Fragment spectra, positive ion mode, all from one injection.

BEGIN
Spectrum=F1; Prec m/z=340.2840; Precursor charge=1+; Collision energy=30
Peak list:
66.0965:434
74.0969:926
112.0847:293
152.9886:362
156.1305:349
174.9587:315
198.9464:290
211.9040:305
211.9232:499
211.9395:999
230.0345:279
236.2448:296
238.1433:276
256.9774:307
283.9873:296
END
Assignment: Tentative composition C20H38NO3+. Some main peaks are unassigned, so the spectrum may be mixed. The spectrum may be mixed. Elutes at 89 s.

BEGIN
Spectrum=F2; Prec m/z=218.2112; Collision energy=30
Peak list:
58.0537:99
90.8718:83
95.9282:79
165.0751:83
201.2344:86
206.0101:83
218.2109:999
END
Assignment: Tentative composition C12H28NO2+. Elutes at 90 s.

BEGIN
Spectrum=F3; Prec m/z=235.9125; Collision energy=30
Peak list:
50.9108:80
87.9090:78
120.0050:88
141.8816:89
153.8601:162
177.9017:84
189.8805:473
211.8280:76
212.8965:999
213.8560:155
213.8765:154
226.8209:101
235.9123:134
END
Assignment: Likely inorganic or metal-containing ion. Elutes at 91 s.

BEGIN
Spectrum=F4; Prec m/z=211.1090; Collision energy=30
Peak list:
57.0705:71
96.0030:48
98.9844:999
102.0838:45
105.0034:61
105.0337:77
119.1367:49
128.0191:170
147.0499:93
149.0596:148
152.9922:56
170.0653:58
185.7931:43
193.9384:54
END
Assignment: Ion C8H20O4P+, likely [M+H]+ of C8H19O4P; structure open. Likely class: Organic phosphoric acids and derivatives. The spectrum may be mixed. Elutes at 91 s.
Ranked candidates for C8H19O4P [M+H]+: Di-n-butyl phosphate, CCCCOP(=O)(O)OCCCC: 44% | butyl tert-butyl hydrogen phosphate, CCCCOP(=O)(O)OC(C)(C)C: 7% | butyl 2-methylpropyl hydrogen phosphate, CCCCOP(=O)(O)OCC(C)C: 5% | Octyl dihydrogen phosphate, CCCCCCCCOP(=O)(O)O: 4% | other: 40%

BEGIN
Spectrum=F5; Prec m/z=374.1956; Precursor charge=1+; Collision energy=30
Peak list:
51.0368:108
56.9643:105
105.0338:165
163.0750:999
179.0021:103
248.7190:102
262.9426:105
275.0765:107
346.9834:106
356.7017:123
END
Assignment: Tentative composition C21H28NO5+. Elutes at 92 s.

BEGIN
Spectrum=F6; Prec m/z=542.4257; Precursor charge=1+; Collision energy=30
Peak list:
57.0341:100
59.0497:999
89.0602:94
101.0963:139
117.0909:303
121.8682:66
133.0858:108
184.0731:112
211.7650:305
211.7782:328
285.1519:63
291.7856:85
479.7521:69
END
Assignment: Tentative composition C27H60NO9+. The call may need more than this one scan. Elutes at 92 s.
Ranked candidates for C27H56O9 [M+NH4]+: CCCOC(C)COC(C)COC(C)COC(C)COC(C)COC(C)COC(C)COC(C)CO: 13% | CC(O)COC(C)COC(C)COC(C)COC(C)COC(C)COC(C)COC(C)COC(C)C (in silico): 10% | other: 77%

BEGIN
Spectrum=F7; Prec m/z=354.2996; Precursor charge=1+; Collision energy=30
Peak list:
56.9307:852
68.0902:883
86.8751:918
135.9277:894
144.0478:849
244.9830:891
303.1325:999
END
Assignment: Tentative composition C21H40NO3+. Some main peaks are unassigned, so the spectrum may be mixed. Elutes at 92 s.

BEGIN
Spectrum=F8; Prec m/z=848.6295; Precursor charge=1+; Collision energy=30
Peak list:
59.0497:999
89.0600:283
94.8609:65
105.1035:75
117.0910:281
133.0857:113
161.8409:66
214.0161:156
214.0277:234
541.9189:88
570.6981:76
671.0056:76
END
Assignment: Small ions: 133.0857 C6H13O3+, 117.0910 C6H13O2+, 89.0600 C4H9O2+. Formula: undetermined. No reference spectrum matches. Elutes at 92 s.

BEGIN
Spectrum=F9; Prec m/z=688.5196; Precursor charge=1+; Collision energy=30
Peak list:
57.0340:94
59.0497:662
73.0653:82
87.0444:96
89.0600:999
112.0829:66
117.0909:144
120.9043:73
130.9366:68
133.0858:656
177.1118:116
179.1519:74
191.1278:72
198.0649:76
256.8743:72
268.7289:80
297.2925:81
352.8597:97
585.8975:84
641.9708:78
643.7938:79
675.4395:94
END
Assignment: Ion C34H74NO12+, likely [M+NH4]+ of C34H70O12; structure open. Elutes at 93 s.
Ranked candidates for C34H70O12 [M+NH4]+: CCCCCCCCCCCCOCCOCCOCCOCCOCCOCCOCCOCCOCCOCCOCCO: 38% | other: 62%

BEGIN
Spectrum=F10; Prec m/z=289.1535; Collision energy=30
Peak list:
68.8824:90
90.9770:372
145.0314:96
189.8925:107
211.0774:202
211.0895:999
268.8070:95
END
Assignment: Ion formula C12H27NaO4P+; adduct and structure open. Another ion of the same compound would help confirm this. Some main peaks are unassigned, so the spectrum may be mixed. The spectrum may be mixed. Elutes at 93 s.

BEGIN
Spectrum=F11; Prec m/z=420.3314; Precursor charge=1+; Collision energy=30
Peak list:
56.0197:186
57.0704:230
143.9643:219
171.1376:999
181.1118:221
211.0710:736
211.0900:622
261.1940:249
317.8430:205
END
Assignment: Fragments: 171.1376 C10H19O2+, 57.0704 C4H9+. Tentative composition C22H46NO6+. Some main peaks are unassigned, so the spectrum may be mixed. Elutes at 93 s.

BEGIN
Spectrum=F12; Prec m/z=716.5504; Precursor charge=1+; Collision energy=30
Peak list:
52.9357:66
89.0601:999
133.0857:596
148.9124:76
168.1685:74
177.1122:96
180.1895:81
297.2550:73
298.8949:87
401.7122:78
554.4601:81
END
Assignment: Ion C36H78NO12+, likely [M+NH4]+ of C36H74O12; structure open. This scan alone may not settle the call. Elutes at 94 s.
Ranked candidates for C36H74O12 [M+NH4]+: CCCCCCCCCCCCCCOCCOCCOCCOCCOCCOCCOCCOCCOCCOCCOCCO: 33% | other: 67%

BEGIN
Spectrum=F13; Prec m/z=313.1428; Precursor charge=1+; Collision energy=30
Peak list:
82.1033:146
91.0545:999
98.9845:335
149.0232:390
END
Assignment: Assigned ions: 149.0232 C8H5O3+, 91.0545 C7H7+. Tentatively Benzyl butyl phthalate, CCCCOC(=O)c1ccccc1C(=O)OCc1ccccc1 or a related isomer (C19H20O4, [M+H]+). The spectrum may be mixed. Elutes at 94 s.
Ranked candidates for C19H20O4 [M+H]+: Benzyl butyl phthalate, CCCCOC(=O)c1ccccc1C(=O)OCc1ccccc1: 61% | other: 39%

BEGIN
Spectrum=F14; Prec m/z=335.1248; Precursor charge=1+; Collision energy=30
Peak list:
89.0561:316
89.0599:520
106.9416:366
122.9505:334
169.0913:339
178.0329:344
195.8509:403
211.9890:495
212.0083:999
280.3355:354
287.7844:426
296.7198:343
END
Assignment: Ion formula C19H20NaO4+; adduct and structure open. Another ion of the same compound would help confirm this. Some main peaks are unassigned, so the spectrum may be mixed. Elutes at 94 s.

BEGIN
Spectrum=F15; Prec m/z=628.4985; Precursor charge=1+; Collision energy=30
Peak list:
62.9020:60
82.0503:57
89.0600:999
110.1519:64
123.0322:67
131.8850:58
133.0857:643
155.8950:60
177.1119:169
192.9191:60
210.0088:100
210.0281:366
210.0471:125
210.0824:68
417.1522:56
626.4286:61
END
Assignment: Tentative composition C32H70NO10+. The call may need more than this one scan. Elutes at 96 s.
Ranked candidates for C32H66O10 [M+NH4]+: CCCCCCCCOCC(C)OCC(C)OCC(C)OCC(C)OCC(C)OCC(C)OCCOCCOCCO (in silico): 15% | other: 85%

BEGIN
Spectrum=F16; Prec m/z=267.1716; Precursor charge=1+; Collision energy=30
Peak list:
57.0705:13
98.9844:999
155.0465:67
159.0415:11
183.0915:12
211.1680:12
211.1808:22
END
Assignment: Likely Tributyl phosphate, CCCCOP(=O)(OCCCC)OCCCC (C12H27O4P, [M+H]+). Elutes at 97 s.
Ranked candidates for C12H27O4P [M+H]+: Tributyl phosphate, CCCCOP(=O)(OCCCC)OCCCC: 81% | Triisobutyl phosphate, CC(C)COP(=O)(OCC(C)C)OCC(C)C: 4% | other: 15%

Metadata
Mass spectrometer: Thermo Q Exactive HF-X Orbitrap
Preparation in this study: Plasma fractionated by FPLC (Superose 6); lipids extracted with MTBE/methanol/water with SPLASH internal standard; reversed-phase C30 LC-MS, Q Exactive HF-X, polarity switching, 200-1400 m/z.
Run type: pooled QC
Method: reversed phase C30, polarity switching
Sample: material: Blood (plasma); sec fraction: QC Pool; chromatography: Reversed phase; Thermo Accucore C30 (150 x 2.1 mm, 2.6 µm)
Dataset: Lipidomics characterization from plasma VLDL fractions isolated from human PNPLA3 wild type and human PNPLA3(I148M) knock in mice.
